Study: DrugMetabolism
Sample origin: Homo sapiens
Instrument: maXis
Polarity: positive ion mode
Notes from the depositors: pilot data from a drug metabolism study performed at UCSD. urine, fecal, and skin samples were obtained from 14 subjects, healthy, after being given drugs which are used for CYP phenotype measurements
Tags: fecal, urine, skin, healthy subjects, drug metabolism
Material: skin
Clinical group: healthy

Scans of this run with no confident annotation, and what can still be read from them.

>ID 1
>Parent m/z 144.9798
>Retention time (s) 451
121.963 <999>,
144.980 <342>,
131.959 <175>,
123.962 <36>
Reads as inorganic or metal-containing ion. A better scan would help confirm this. (p = 0.72)

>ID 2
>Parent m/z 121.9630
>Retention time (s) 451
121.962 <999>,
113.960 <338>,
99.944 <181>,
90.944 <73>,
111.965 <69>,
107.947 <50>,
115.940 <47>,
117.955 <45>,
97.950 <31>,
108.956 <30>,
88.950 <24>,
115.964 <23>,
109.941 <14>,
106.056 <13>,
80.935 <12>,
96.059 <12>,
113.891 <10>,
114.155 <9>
Reads as inorganic or metal-containing ion. (p = 0.80)

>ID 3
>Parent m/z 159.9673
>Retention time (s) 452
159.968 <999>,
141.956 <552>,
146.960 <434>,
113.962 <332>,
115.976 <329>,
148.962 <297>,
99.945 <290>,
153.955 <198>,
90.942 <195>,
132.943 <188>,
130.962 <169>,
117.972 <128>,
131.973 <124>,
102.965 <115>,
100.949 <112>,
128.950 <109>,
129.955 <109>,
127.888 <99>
Reads as inorganic or metal-containing ion. A better scan would help confirm this. (p = 0.78)

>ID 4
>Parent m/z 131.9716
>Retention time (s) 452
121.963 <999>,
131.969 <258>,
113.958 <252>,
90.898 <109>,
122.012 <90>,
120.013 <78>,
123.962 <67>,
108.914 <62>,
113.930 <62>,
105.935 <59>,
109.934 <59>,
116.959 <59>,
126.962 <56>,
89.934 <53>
Reads as inorganic or metal-containing ion. A better scan would help confirm this. (p = 0.77)

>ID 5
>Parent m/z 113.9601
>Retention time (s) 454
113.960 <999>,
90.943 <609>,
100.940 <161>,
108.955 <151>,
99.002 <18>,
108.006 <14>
Reads as inorganic or metal-containing ion. (p = 0.80)

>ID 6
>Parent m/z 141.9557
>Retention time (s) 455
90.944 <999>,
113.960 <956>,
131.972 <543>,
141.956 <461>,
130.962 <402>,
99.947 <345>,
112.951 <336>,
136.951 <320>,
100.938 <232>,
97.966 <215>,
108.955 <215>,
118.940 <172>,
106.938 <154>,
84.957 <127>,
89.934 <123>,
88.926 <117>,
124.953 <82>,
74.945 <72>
Reads as inorganic or metal-containing ion. (p = 0.80)

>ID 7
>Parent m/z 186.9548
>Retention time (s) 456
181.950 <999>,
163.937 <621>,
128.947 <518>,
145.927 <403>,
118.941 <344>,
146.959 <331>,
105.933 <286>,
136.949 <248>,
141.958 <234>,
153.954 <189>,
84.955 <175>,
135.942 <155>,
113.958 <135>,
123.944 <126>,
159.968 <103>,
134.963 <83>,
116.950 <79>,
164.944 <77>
Reads as inorganic or metal-containing ion. (p = 0.80)

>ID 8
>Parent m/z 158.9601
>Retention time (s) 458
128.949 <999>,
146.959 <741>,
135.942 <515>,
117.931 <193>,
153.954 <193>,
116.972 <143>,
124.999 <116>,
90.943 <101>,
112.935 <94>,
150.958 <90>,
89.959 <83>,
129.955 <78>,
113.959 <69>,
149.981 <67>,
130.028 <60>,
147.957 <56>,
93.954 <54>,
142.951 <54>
Reads as inorganic or metal-containing ion. (p = 0.80)
